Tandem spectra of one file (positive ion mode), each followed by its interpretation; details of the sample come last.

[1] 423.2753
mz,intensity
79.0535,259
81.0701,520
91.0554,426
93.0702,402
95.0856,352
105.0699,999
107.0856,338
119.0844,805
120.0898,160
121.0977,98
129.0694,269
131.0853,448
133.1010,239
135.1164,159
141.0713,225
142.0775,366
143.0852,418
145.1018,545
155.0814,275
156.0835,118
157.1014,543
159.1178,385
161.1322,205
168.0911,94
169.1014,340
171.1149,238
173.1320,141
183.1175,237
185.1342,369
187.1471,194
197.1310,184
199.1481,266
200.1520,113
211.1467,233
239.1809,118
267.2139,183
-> Best ion formula, uncertain: C24H39O6+. Retention 3.5 min.
Annotated peaks: m/z 79.0535 C6H7+; m/z 81.0701 C6H9+; m/z 91.0554 C7H7+; m/z 93.0702 C7H9+; m/z 95.0856 C7H11+; m/z 105.0699 C8H9+; m/z 107.0856 C8H11+; m/z 119.0844 C9H11+; m/z 129.0694 C10H9+; m/z 131.0853 C10H11+; m/z 133.1010 C10H13+; m/z 135.1164 C10H15+; m/z 141.0713 C11H9+; m/z 143.0852 C11H11+; m/z 145.1018 C11H13+; m/z 157.1014 C12H13+; m/z 159.1178 C12H15+; m/z 161.1322 C12H17+; m/z 169.1014 C13H13+; m/z 171.1149 C13H15+; m/z 173.1320 C13H17+; m/z 183.1175 C14H15+; m/z 185.1342 C14H17+; m/z 187.1471 C14H19+; m/z 197.1310 C15H17+; m/z 199.1481 C15H19+; m/z 211.1467 C16H19+

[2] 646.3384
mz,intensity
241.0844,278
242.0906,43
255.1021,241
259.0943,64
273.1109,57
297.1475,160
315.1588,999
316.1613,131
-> Best ion formula, uncertain: C38H48NO8+. This ion alone may not settle the call. Retention 3.5 min.
Annotated peaks: m/z 241.0844 C15H13O3+; m/z 255.1021 C16H15O3+; m/z 259.0943 C15H15O4+; m/z 273.1109 C16H17O4+; m/z 297.1475 C19H21O3+; m/z 315.1588 C19H23O4+

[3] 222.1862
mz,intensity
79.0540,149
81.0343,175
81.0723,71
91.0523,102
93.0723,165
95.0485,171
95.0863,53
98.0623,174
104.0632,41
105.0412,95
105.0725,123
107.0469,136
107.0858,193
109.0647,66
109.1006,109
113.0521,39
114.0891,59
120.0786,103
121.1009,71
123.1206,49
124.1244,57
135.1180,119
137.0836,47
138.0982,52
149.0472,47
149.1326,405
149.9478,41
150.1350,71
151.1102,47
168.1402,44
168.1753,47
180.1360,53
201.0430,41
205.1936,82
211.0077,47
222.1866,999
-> Best ion formula, uncertain: C14H24NO+. Retention 3.6 min.
Annotated peaks: m/z 79.0540 C6H7+; m/z 81.0343 C5H5O+; m/z 95.0485 C6H7O+; m/z 95.0863 C7H11+; m/z 107.0858 C8H11+; m/z 109.0647 C7H9O+; m/z 109.1006 C8H13+; m/z 121.1009 C9H13+; m/z 135.1180 C10H15+ (loss of C4H9NO); m/z 149.1326 C11H17+ (loss of C3H7NO); m/z 151.1102 C10H15O+ (loss of C4H9N); m/z 168.1402 C10H18NO+ (loss of C4H6); m/z 168.1753 C11H22N+ (loss of C3H2O); m/z 222.1866 C14H24NO+ (precursor)

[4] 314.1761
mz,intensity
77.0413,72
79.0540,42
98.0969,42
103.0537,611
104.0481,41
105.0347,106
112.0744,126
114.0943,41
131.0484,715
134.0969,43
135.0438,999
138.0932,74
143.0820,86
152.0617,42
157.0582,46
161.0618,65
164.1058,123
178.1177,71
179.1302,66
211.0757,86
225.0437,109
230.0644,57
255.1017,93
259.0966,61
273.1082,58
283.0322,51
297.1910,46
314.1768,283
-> Best ion formula, uncertain: C19H24NO3+. Retention 3.6 min.
Annotated peaks: m/z 79.0540 C6H7+; m/z 98.0969 C6H12N+; m/z 103.0537 C8H7+; m/z 104.0481 C7H6N+; m/z 105.0347 C7H5O+; m/z 112.0744 C6H10NO+; m/z 131.0484 C9H7O+; m/z 134.0969 C9H12N+; m/z 135.0438 C8H7O2+; m/z 138.0932 C8H12NO+; m/z 164.1058 C10H14NO+; m/z 211.0757 C14H11O2+; m/z 255.1017 C16H15O3+ (loss of C3H9N); m/z 314.1768 C19H24NO3+ (precursor)

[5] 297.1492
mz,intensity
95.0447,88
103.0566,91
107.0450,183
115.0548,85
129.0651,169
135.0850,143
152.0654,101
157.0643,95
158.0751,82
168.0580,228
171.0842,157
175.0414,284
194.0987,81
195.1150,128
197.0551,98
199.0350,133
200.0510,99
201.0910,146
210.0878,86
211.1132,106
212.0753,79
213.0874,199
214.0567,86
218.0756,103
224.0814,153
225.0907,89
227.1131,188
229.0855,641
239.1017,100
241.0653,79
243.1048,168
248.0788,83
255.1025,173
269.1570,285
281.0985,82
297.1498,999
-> Best ion formula, uncertain: C19H21O3+. Retention 3.8 min.

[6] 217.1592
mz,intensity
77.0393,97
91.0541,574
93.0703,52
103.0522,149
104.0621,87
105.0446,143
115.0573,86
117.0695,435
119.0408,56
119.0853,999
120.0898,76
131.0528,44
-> [M+H]+ of C15H20O, probably ar-Turmerone, CC(C)=CC(=O)CC(C)c1ccc(C)cc1. Likely class: Prenol lipids. Retention 3.9 min.
Annotated peaks: m/z 77.0393 C6H5+ phenyl; m/z 91.0541 C7H7+ benzyl/tropylium; m/z 93.0703 C7H9+ (piece *c1ccc(C)cc1); m/z 117.0695 C9H9+; m/z 119.0853 C9H11+ (piece *C(C)c1ccc(C)cc1)
Possible structures for C15H20O [M+H]+ (probability): ar-Turmerone, CC(C)=CC(=O)CC(C)c1ccc(C)cc1 (0.78); something else (0.22)

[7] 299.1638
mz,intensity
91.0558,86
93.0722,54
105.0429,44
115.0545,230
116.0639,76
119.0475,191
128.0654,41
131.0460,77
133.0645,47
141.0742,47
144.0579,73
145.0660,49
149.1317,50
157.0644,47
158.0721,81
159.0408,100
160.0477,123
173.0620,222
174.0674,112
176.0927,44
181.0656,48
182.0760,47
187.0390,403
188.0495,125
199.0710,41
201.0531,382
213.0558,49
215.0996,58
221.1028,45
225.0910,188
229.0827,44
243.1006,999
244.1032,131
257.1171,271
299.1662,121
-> [M+H]+ of C19H22O3; probably C=CC(C)(C)c1cc2cc(CC=C(C)C)c(O)cc2oc1=O or a near isomer. Likely class: Coumarins and derivatives. Retention 4.0 min.
Annotated peaks: m/z 91.0558 C7H7+; m/z 115.0545 C9H7+; m/z 119.0475 C8H7O+; m/z 133.0645 C9H9O+; m/z 145.0660 C10H9O+; m/z 149.1317 C11H17+; m/z 157.0644 C11H9O+; m/z 181.0656 C13H9O+; m/z 187.0390 C11H7O3+; m/z 201.0531 C12H9O3+ (loss of C7H14); m/z 213.0558 C13H9O3+ (loss of C6H14); m/z 225.0910 C15H13O2+ (loss of C4H10O); m/z 243.1006 C15H15O3+ (loss of C4H8); m/z 257.1171 C16H17O3+ (loss of C3H6); m/z 299.1662 C19H23O3+ (precursor)
Possible structures for C19H22O3 [M+H]+ (probability): C=CC(C)(C)c1cc2cc(CC=C(C)C)c(O)cc2oc1=O (0.39); Balsamiferone, CC(C)=CCc1cc2cc(CC=C(C)C)c(=O)oc2cc1O (0.10); something else (0.51)

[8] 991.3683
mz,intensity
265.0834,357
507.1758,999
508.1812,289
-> Best ion formula, uncertain: C60H56NaO12+. Likely class: Coumarins and derivatives. Retention 4.0 min.

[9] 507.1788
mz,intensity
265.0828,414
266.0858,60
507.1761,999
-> Best ion formula, uncertain: C30H28NaO6+. Retention 4.1 min.

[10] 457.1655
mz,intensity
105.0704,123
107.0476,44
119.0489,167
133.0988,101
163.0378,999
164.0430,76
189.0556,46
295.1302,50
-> [M+H]+ of C28H24O6; best candidate, uncertain: Cc1ccc(C(=O)COc2cc(OCC(=O)c3ccc(C)cc3)c3c(C)cc(=O)oc3c2)cc1. Retention 4.1 min.
Annotated peaks: m/z 105.0704 C8H9+; m/z 107.0476 C7H7O+; m/z 119.0489 C8H7O+; m/z 163.0378 C9H7O3+; m/z 189.0556 C11H9O3+; m/z 295.1302 C19H19O3+
Possible structures for C28H24O6 [M+H]+ (probability): Cc1ccc(C(=O)COc2cc(OCC(=O)c3ccc(C)cc3)c3c(C)cc(=O)oc3c2)cc1 (0.63); something else (0.37)

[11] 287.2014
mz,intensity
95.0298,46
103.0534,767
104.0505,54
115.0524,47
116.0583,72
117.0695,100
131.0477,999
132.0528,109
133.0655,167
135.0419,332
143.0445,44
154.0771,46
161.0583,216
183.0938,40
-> C19H27O2+; most likely C19H26O2 as [M+H]+. No structure assigned. Retention 4.4 min.
Annotated peaks: m/z 103.0534 C8H7+; m/z 115.0524 C9H7+; m/z 117.0695 C9H9+; m/z 131.0477 C9H7O+; m/z 133.0655 C9H9O+; m/z 161.0583 C10H9O2+
Possible structures for C19H26O2 [M+H]+ (probability): Citronellyl cinnamate, CC(C)=CCCC(C)CCOC(=O)C=Cc1ccccc1 (0.29); dec-9-enyl (E)-3-phenylprop-2-enoate, C=CCCCCCCCCOC(=O)C=Cc1ccccc1 (0.06); CC1CCC(C)(COC(=O)C=Cc2ccccc2)C1(C)C (0.04); something else (0.61)

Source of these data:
Mass spectrometer: Maxis II HD Bruker q-TOF
Material: 2-(4-hydroxyphenyl)acetic acid
Run type: standard
Study: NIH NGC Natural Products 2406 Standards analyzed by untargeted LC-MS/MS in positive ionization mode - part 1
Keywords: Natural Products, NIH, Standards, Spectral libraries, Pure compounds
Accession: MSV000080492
